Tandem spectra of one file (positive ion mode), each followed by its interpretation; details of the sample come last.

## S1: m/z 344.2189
strong (>30%): 126.0916 [C7H12NO+]
medium (5-30%): 84.0815 [C5H10N+] 177.0546 [C10H9O3+] 213.1233 [C10H17N2O3+]
weak (<5%): 86.0973 115.0394 128.1071 133.0497 150.0760 158.0968 185.1278 195.0643
Assignment: Tentative composition C16H30N3O5+. Confidence 0.68. Observed at 19.5 min.

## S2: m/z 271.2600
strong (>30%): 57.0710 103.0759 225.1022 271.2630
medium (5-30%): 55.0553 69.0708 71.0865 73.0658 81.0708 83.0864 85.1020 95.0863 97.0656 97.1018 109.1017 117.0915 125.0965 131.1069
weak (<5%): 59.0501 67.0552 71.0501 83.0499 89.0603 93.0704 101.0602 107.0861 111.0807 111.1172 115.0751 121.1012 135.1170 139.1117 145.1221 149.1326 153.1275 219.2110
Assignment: Small ions: 71.0865 C5H11+, 69.0708 C5H9+, 67.0552 C5H7+, 59.0501 C3H7O+, 57.0710 C4H9+, 55.0553 C4H7+. Observed at 19.3 min.

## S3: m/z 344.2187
strong (>30%): 126.0916 [C7H12NO+]
medium (5-30%): 84.0815 [C5H10N+] 133.0498 [C5H9O4+] 177.0547 [C10H9O3+] 185.1285 [C9H17N2O2+] 195.0652 213.1234 [C10H17N2O3+]
weak (<5%): 85.0291 86.0970 87.0450 97.0290 115.0395 [C5H7O3+] 128.1073 145.0286 150.0759 158.0965
Assignment: Tentative composition C16H30N3O5+. Confidence 0.68. Observed at 19.4 min.

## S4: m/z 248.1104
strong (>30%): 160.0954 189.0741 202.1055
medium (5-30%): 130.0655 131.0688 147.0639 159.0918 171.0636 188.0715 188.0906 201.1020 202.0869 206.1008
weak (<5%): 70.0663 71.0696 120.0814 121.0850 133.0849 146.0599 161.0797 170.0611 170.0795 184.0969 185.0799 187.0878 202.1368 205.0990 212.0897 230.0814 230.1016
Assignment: Small ions: 130.0655 C9H8N+. Observed at 19.3 min.

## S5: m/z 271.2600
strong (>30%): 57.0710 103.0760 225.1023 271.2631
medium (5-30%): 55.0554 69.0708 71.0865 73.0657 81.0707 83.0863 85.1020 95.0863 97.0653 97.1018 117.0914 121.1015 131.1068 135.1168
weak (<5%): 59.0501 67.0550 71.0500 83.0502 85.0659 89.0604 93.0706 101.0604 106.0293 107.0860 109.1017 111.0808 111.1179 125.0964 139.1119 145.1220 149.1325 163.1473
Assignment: Small ions: 71.0865 C5H11+, 69.0708 C5H9+, 67.0550 C5H7+, 59.0501 C3H7O+, 57.0710 C4H9+. Observed at 19.3 min.

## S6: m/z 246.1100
strong (>30%): 70.0661 [C4H8N+] 71.0694 120.0811 [C8H10N+] 121.0845
medium (5-30%): 98.0606 [C5H8NO+] 99.0639 154.0740 155.0773 218.1369 246.1101 [precursor]
weak (<5%): 131.0489 132.0528 173.1162
Assignment: Tentative composition C12H17NNaO3+. Another ion of the same compound would help confirm this. Confidence 0.59. Observed at 19.5 min.

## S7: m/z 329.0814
strong (>30%): 301.0858 [C20H13O3+ (loss of CO)] 319.0964
medium (5-30%): 156.1018 283.0748 [C20H11O2+ (loss of CH2O2)]
weak (<5%): 66.8825 84.9605 85.9222 102.9703 114.0924 204.1397 307.1325 329.0799 [precursor]
Assignment: Tentative composition C21H13O4+. Confidence 0.63. Observed at 19.4 min.

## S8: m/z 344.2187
strong (>30%): 126.0916 [C7H12NO+]
medium (5-30%): 84.0816 [C5H10N+] 177.0547 [C10H9O3+] 195.0654 213.1234 [C10H17N2O3+]
weak (<5%): 70.0660 87.0448 97.0289 115.0392 128.1073 133.0496 150.0762 158.0966 185.1288 [C9H17N2O2+]
Assignment: Tentative composition C16H30N3O5+. Confidence 0.68. Observed at 19.4 min.

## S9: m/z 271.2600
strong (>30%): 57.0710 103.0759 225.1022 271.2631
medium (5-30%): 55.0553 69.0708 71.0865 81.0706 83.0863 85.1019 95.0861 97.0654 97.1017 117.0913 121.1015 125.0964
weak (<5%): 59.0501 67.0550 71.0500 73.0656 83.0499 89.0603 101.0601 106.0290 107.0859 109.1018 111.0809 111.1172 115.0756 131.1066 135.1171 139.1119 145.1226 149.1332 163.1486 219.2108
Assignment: Small ions: 71.0865 C5H11+, 69.0708 C5H9+, 67.0550 C5H7+, 59.0501 C3H7O+, 57.0710 C4H9+, 55.0553 C4H7+. Observed at 19.3 min.

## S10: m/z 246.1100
strong (>30%): 70.0661 [C4H8N+] 71.0694 120.0812 [C8H10N+] 121.0845
medium (5-30%): 98.0607 [C5H8NO+] 99.0639 154.0738 155.0772 218.1371 246.1097 [precursor]
weak (<5%): 131.0491 132.0530 173.1154 217.1339
Assignment: Tentative composition C12H17NNaO3+. Another ion of the same compound would help confirm this. Confidence 0.66. Observed at 19.5 min.

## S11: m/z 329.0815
strong (>30%): 301.0860 [C20H13O3+ (loss of CO)] 319.0965
medium (5-30%): 156.1016 283.0744 329.0800 [precursor]
weak (<5%): 70.0659 84.9607 204.1388 226.1278
Assignment: Tentative composition C21H13O4+. Confidence 0.63. Observed at 19.4 min.

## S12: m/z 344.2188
strong (>30%): 126.0916 [C7H12NO+]
medium (5-30%): 84.0816 [C5H10N+] 177.0548 [C10H9O3+] 213.1234 [C10H17N2O3+]
weak (<5%): 128.1073 133.0497 158.0962 185.1286 [C9H17N2O2+] 195.0647
Assignment: Tentative composition C16H30N3O5+. Confidence 0.68. Observed at 19.5 min.

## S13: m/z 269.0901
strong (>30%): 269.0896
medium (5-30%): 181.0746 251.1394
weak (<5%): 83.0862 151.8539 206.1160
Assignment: Tentative composition C13H14N2NaO3+. Another ion of the same compound would help confirm this. Observed at 19.3 min.

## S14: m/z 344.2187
strong (>30%): 126.0916 [C7H12NO+]
medium (5-30%): 84.0815 [C5H10N+] 177.0547 [C10H9O3+] 213.1234 [C10H17N2O3+]
weak (<5%): 70.0660 87.0449 115.0394 133.0499 150.0759 158.0963 185.1282 [C9H17N2O2+] 195.0653
Assignment: Tentative composition C16H30N3O5+. Confidence 0.68. Observed at 19.3 min.

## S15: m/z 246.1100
strong (>30%): 70.0661 [C4H8N+] 71.0694 120.0811 [C8H10N+] 121.0845 246.1103 [precursor]
medium (5-30%): 98.0607 [C5H8NO+] 99.0640 154.0739 155.0773 218.1369
weak (<5%): 132.0531 158.0813 173.1163 190.1423 217.1332 231.0358
Assignment: Tentative composition C12H17NNaO3+. Another ion of the same compound would help confirm this. Confidence 0.51. Observed at 19.6 min.

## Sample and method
Sample origin: Streptomyces coelicolor
Acquired on: Diones UltiMate 3000
Preparation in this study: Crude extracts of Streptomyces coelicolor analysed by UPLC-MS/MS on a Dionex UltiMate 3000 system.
Dataset: Streptomyces data August 2019
